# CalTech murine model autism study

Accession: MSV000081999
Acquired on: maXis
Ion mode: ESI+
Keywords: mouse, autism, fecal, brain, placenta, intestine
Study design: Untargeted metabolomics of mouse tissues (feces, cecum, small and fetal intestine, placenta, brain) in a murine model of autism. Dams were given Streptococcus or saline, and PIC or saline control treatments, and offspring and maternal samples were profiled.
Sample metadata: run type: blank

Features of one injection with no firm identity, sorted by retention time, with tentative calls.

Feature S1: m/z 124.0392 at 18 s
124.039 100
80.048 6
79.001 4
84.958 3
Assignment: Likely formula C6H5NO2 ([M+H]+, ion C6H6NO2+).

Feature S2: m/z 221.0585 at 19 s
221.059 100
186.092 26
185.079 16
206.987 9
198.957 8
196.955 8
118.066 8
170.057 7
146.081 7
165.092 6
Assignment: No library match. Formula: undetermined.

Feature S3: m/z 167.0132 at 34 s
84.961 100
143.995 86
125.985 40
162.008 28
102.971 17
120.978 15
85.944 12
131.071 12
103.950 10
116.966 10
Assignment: Reads as inorganic or metal-containing ion. Confidence 0.80.

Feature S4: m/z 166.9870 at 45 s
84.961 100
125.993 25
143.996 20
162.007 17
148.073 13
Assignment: Likely iron adduct ion: FeC3H8N2ONa+. Confidence 0.73.

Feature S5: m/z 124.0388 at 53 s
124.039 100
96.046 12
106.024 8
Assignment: Ion formula probably C6H6NO2+. This scan alone may not settle the call.

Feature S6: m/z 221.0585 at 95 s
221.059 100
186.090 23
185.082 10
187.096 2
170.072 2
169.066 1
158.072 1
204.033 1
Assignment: Likely formula C10H9ClN4 ([M+H]+, ion C10H10ClN4+). Confidence 0.83.
Peak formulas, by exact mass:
  m/z 221.059 precursor
  m/z 185.082 C10H9N4+
  m/z 170.072 C10H8N3+

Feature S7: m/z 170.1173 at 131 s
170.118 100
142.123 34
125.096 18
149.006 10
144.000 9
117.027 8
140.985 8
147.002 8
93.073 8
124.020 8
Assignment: Likely formula C9H15NO2 ([M+H]+, ion C9H16NO2+).

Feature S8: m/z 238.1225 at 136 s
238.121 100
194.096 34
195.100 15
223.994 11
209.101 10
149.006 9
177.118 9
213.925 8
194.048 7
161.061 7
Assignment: Ion formula probably C16H16NO+. This scan alone may not settle the call.

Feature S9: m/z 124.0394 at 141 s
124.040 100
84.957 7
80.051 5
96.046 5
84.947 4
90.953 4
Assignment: Ion formula probably C6H6NO2+. The call may need more than this one scan.

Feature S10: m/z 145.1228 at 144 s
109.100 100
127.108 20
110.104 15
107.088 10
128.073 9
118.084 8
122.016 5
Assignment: Ion formula probably C8H17O2+. Another ion of the same compound would help confirm this. Confidence 0.81.
Peak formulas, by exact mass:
  m/z 109.100 C8H13+

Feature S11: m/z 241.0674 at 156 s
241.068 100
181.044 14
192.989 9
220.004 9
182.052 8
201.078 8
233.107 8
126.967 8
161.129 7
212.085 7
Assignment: Ion formula probably C9H14NaO6+. This scan alone may not settle the call.

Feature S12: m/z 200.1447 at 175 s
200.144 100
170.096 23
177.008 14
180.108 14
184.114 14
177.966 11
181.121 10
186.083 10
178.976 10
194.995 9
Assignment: Ion formula probably C14H18N+. This scan alone may not settle the call.

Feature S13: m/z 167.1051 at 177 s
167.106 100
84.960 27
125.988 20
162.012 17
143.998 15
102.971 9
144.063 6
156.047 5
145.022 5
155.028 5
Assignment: Ion formula probably C10H15O2+.

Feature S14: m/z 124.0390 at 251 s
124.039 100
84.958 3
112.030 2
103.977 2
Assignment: Ion formula probably C6H6NO2+. This scan alone may not settle the call.

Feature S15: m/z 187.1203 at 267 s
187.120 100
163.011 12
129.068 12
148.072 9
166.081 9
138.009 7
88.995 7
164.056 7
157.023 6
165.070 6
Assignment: Ion formula C10H16N2Na+; adduct and structure open. Another ion of the same compound would help confirm this.

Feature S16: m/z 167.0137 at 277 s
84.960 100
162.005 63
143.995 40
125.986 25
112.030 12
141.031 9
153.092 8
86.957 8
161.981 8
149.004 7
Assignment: Likely manganese adduct ion: MnC6H10NO+. Confidence 0.63.

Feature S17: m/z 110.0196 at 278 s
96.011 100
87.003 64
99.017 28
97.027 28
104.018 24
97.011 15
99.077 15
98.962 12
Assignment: Likely magnesium adduct ion: MgC2H7O2Na+. This scan alone may not settle the call. Confidence 0.80.

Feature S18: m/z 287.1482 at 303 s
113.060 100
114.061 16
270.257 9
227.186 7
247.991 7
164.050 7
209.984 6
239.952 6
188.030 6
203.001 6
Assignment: Tentatively C=C(C)C(=O)OCCOCCOCCOC(=O)C(=C)C (C14H22O6, [M+H]+). This scan alone may not settle the call. Confidence 0.60.
Peak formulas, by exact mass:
  m/z 113.060 C6H9O2+
Structure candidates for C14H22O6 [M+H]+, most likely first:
  C=C(C)C(=O)OCCOCCOCCOC(=O)C(=C)C 0.60
  none of these 0.40

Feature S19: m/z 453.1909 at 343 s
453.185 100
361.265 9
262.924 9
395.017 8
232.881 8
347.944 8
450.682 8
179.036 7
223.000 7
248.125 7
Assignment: Ion formula probably C24H30NaO7+. Another ion of the same compound would help confirm this.

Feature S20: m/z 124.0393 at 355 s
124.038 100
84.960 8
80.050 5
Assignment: Likely formula C6H5NO2 ([M+H]+, ion C6H6NO2+).

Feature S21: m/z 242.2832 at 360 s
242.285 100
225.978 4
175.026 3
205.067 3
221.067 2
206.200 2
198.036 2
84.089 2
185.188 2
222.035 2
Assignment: Ion formula probably C16H36N+.

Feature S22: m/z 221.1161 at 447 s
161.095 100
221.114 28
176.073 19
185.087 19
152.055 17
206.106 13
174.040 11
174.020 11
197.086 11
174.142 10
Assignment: Ion formula probably C13H17O3+. This scan alone may not settle the call.

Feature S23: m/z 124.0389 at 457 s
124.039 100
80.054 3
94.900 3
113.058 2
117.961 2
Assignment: Ion formula probably C6H6NO2+.

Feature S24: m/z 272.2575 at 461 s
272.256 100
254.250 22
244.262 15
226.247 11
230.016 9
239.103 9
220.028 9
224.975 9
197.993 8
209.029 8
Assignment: Ion formula C16H34NO2+; adduct and structure open. This scan alone may not settle the call.

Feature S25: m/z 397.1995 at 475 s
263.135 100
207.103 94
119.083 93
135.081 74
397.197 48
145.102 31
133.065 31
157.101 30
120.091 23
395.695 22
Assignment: Ion formula probably C24H29O5+. This scan alone may not settle the call. Much of the strong signal is not assigned to this ion.

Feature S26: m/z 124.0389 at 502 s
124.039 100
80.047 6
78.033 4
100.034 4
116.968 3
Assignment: Ion formula C6H6NO2+; adduct and structure open.

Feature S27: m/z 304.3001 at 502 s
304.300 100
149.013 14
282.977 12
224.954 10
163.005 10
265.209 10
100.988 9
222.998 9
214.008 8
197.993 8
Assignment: Ion formula probably C21H38N+. This scan alone may not settle the call.

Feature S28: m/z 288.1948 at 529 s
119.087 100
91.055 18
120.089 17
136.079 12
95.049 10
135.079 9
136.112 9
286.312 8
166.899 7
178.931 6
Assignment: Ion formula probably C18H26NO2+. Confidence 0.66.
Peak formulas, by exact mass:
  m/z 136.112 C9H14N+
  m/z 135.079 C9H11O+
  m/z 119.087 C9H11+
  m/z 95.049 C6H7O+
  m/z 91.055 C7H7+

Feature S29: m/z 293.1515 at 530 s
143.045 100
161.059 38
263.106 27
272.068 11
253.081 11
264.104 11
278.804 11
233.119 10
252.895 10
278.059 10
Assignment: Ion formula probably C18H22NaO2+. Another ion of the same compound would help confirm this. Confidence 0.88.
Peak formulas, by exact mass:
  m/z 161.059 C10H9O2+
  m/z 143.045 C8H8NaO+

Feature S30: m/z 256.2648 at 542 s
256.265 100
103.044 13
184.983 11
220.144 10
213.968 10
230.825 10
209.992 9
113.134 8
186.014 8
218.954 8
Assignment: Ion formula probably C16H34NO+. This scan alone may not settle the call.
